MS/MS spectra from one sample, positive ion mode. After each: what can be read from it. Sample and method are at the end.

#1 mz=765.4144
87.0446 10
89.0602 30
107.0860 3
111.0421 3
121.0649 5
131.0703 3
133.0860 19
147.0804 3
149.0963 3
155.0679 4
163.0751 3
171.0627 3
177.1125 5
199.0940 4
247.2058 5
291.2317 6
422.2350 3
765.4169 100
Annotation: Low-mass fragments fit 149.0963 C10H13O+, 133.0860 C6H13O3+, 131.0703 C6H11O3+, 121.0649 C8H9O+, 107.0860 C8H11+, 89.0602 C4H9O2+, 87.0446 C4H7O2+. Commonly read as 133.0860 (polyethylene glycol unit), 89.0602 (polyethylene glycol unit), though other structures fit. tR 5.3 min.

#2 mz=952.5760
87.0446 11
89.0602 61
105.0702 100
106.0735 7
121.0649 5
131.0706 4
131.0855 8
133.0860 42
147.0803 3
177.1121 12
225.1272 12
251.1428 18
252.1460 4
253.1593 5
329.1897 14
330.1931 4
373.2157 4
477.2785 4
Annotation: Low-mass fragments fit 133.0860 C6H13O3+, 131.0855 C10H11+, 105.0702 C8H9+, 89.0602 C4H9O2+, 87.0446 C4H7O2+. Commonly read as 133.0860 (polyethylene glycol unit), 89.0602 (polyethylene glycol unit), though other structures fit. tR 5.5 min.

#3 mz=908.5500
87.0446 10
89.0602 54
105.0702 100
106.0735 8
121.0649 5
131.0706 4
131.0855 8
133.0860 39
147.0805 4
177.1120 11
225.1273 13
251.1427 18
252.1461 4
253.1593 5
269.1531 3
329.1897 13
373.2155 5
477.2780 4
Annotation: Low-mass fragments fit 133.0860 C6H13O3+, 131.0855 C10H11+, 105.0702 C8H9+, 89.0602 C4H9O2+, 87.0446 C4H7O2+. Commonly read as 133.0860 (polyethylene glycol unit), 89.0602 (polyethylene glycol unit), though other structures fit. tR 5.5 min.

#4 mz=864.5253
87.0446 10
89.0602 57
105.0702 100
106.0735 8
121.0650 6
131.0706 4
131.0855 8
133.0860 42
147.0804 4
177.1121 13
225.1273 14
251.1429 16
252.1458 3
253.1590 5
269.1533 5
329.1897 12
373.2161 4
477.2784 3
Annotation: Low-mass fragments fit 133.0860 C6H13O3+, 131.0855 C10H11+, 121.0650 C8H9O+, 105.0702 C8H9+, 89.0602 C4H9O2+, 87.0446 C4H7O2+. Commonly read as 133.0860 (polyethylene glycol unit), 89.0602 (polyethylene glycol unit), though other structures fit. tR 5.5 min.

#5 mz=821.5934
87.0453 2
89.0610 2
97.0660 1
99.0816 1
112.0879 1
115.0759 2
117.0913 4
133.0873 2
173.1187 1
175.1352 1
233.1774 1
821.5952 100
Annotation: Best ion formula, uncertain: C42H86NaO13+. This ion alone may not settle the call. tR 6.3 min.

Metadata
Listed for the study as a whole: Homo sapiens, environmental samples
MS platform: Orbitrap (Q-Exactive)
Study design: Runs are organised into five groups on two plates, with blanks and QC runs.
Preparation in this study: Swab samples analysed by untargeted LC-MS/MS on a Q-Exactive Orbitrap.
Sample: material: swab
MassIVE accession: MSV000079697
